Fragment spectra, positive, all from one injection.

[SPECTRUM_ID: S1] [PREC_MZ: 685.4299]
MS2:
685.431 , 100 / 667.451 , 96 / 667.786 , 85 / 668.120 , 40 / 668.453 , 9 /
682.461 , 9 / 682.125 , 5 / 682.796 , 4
Tentative composition C42H63NaO4P+. This ion alone may not settle the call. Much of the strong signal is not assigned to this ion. RT 680 s.

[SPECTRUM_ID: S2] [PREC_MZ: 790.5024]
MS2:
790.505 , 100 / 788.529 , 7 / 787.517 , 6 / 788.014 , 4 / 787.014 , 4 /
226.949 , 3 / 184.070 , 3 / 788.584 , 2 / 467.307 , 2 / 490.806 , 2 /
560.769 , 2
Tentative composition C44H73NO9P+. RT 545 s.

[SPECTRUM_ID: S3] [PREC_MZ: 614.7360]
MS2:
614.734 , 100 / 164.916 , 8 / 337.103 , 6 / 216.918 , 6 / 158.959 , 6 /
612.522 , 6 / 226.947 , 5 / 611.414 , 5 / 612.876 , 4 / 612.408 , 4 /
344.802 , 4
Likely inorganic or metal-containing ion. (p = 0.80). RT 593 s.

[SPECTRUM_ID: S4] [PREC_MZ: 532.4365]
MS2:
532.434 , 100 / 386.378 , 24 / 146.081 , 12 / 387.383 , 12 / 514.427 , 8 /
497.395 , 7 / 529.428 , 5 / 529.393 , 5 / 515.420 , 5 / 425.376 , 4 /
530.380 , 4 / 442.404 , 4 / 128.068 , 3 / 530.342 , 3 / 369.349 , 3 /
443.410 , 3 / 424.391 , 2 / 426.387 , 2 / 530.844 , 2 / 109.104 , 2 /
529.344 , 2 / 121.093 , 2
Ranked ion formulas (unconfirmed): C33H58NO4+, score 0.84; C30H62NO4S+, score 0.12. If right, neutral C33H57NO4, [M+H]+. If C33H58NO4+: fragment formulas: 514.427 C33H56NO3+, 497.395 C33H53O3+, 443.410 C27H55O4+, 442.404 C30H52NO+, 425.376 C30H49O+, 424.391 C30H50N+, 386.378 C27H48N+, 369.349 C27H45+, 146.081 C6H12NO3+. Mass differences fit H2O to 514.427, H2O + NH3 to 497.395, C6H10O4 to 386.378. RT 540 s.

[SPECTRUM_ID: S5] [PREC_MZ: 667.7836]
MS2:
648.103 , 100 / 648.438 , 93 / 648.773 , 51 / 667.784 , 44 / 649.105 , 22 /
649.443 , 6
Likely inorganic or metal-containing ion. This scan alone may not settle the call. (p = 0.76). RT 665 s.

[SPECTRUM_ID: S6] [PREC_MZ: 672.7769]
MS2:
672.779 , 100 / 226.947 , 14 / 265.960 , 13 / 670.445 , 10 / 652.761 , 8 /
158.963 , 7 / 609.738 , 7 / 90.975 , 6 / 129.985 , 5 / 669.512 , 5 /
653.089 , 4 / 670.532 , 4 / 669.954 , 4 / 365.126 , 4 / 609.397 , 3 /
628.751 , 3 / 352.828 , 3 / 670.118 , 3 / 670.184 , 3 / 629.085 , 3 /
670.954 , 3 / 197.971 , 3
Likely inorganic or metal-containing ion. (p = 0.80). RT 635 s.

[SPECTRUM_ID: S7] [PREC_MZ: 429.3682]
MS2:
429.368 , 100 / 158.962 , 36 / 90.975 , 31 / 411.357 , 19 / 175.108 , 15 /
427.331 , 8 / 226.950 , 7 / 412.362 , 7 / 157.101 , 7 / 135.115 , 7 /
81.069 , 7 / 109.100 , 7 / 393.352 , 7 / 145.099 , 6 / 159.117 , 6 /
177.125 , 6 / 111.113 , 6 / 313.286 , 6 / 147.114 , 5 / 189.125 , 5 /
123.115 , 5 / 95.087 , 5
C29H49O2+; most likely C29H48O2 as [M+H]+. No structure assigned. RT 565 s.

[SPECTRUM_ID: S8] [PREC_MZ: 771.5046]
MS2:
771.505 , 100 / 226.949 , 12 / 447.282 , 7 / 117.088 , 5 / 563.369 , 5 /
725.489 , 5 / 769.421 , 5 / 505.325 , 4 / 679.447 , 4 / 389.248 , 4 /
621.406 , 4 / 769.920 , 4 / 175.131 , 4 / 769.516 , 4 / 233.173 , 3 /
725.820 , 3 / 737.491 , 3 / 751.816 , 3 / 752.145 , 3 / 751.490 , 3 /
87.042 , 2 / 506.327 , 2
Mass differences fit HF to 751.490. By mass alone: 87.042 C4H7O2+. RT 582 s.

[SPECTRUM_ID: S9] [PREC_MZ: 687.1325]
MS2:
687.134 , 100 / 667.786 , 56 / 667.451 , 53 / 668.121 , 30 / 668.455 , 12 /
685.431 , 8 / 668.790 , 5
Likely inorganic or metal-containing ion. This scan alone may not settle the call. (p = 0.64). RT 686 s.

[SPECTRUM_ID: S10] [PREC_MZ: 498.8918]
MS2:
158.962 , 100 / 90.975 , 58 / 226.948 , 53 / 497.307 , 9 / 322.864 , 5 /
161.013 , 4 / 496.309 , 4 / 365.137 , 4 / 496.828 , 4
Likely inorganic or metal-containing ion. (p = 0.80). RT 606 s.

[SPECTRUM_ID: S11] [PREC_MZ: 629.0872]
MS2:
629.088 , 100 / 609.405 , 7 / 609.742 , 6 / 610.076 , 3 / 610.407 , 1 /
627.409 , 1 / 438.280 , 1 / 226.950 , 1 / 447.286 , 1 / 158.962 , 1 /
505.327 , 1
Likely inorganic or metal-containing ion. This scan alone may not settle the call. (p = 0.75). RT 637 s.

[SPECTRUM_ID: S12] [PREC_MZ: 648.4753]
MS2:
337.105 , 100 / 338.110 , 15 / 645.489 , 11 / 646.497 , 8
Ranked ion formulas (unconfirmed): C45H62NO2+, score 0.16. RT 531 s.

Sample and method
Source: Homo sapiens
Instrument: impact
Preparation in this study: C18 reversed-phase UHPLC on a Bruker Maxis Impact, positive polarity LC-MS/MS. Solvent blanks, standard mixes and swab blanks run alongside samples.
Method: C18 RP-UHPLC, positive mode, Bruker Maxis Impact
Material: Stool
Dataset: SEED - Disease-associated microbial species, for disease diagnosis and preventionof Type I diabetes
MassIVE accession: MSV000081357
